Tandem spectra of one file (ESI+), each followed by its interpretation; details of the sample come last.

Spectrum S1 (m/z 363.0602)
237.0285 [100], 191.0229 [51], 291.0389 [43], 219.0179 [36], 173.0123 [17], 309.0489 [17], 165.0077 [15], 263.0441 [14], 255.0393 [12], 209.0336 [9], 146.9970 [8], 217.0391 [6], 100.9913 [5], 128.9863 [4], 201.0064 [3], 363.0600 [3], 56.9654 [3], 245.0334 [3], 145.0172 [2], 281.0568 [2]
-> Likely metal adduct ion. Estimated probability 0.80. tR 67 s.

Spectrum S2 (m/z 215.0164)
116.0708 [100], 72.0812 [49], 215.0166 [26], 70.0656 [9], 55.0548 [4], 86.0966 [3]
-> Tentative composition C6H8NaO7+. Much of the strong signal is not assigned to this ion. tR 63 s.

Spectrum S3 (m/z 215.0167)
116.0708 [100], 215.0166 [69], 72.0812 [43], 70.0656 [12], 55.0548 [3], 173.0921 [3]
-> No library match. Formula: undetermined. tR 58 s.

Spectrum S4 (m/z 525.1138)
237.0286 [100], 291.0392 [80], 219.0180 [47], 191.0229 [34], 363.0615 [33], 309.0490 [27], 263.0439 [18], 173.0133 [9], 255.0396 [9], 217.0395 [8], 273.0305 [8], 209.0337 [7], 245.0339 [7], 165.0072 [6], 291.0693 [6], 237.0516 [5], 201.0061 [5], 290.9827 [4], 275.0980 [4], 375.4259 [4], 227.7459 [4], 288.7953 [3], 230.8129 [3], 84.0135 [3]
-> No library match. Formula: undetermined. Precursor loses C6H10O5 to 363.0615. tR 60 s.

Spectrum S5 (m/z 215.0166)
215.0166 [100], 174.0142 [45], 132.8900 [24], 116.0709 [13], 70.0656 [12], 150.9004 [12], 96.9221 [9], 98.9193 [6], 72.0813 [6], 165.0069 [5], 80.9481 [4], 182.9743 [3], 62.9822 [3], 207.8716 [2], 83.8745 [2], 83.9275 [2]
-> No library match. Formula: undetermined. tR 46 s.

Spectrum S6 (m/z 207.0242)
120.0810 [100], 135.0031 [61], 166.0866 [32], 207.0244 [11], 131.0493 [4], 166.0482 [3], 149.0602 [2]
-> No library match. Formula: undetermined. tR 65 s.

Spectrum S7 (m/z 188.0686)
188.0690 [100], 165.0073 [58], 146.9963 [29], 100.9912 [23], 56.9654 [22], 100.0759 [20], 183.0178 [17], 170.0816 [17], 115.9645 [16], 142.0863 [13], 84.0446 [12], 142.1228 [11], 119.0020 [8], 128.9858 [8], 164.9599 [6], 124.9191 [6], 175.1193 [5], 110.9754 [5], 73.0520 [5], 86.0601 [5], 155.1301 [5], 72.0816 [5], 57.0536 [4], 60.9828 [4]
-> Tentative composition C9H11NNaO2+. This ion alone may not settle the call. Much of the strong signal is not assigned to this ion. tR 64 s.

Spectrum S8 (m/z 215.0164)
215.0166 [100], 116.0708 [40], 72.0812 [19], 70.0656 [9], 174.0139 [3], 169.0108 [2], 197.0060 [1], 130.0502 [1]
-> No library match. Formula: undetermined. tR 52 s.

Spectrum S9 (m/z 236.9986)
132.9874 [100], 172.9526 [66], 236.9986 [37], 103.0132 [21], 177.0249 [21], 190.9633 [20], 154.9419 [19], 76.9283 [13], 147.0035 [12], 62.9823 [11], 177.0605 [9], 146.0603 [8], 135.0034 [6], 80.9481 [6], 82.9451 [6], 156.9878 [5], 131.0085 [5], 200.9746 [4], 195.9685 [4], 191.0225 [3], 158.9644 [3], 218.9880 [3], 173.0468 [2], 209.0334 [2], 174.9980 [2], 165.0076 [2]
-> Likely inorganic or metal-containing ion. Estimated probability 0.80. tR 40 s.

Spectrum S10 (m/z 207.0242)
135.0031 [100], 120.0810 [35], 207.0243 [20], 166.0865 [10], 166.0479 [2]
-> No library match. Formula: undetermined. tR 60 s.

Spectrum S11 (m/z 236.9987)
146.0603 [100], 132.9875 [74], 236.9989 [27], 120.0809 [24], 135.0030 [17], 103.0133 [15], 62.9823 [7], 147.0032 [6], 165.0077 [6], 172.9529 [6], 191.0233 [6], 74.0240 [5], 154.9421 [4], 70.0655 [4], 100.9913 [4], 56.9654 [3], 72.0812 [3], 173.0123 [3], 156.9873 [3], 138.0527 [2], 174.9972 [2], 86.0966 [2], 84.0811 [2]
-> Likely inorganic or metal-containing ion. This scan alone may not settle the call. Estimated probability 0.78. tR 58 s.

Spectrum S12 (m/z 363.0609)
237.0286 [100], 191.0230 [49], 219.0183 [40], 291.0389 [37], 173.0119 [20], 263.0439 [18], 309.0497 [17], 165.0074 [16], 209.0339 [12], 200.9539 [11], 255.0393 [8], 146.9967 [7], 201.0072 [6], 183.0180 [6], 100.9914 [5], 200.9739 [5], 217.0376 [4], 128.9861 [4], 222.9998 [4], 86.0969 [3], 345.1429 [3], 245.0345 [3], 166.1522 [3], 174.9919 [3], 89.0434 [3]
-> Likely metal adduct ion. Estimated probability 0.80. tR 56 s.

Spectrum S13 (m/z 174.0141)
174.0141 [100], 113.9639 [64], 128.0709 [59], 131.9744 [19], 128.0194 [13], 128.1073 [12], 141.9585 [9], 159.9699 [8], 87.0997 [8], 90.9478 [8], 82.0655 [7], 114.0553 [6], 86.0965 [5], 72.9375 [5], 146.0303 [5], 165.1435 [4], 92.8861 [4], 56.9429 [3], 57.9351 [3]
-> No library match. Formula: undetermined. tR 49 s.

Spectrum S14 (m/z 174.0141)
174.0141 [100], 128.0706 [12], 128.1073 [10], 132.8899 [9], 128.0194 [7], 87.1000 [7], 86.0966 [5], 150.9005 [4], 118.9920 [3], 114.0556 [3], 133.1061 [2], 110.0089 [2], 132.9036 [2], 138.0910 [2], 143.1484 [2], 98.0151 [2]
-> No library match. Formula: undetermined. tR 44 s.

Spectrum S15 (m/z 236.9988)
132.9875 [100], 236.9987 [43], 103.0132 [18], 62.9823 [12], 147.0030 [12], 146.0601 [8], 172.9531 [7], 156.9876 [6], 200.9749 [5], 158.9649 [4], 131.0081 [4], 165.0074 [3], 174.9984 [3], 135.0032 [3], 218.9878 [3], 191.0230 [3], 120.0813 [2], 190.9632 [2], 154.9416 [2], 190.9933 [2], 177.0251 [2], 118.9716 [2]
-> Likely inorganic or metal-containing ion. Estimated probability 0.80. tR 46 s.

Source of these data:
Mass spectrometer: Q Exactive
Study design: Common burger ingredients and whole burgers were extracted and profiled by untargeted LC-MS/MS to characterize the food metabolome of a typical human diet. Food types are compared, and two methanol-water ratios were used for some ingredients.
Material: Pickles
Extract: methanol-water 1:1
Method: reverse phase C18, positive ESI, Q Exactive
Dataset: Burger ingredients common human diet
Tags: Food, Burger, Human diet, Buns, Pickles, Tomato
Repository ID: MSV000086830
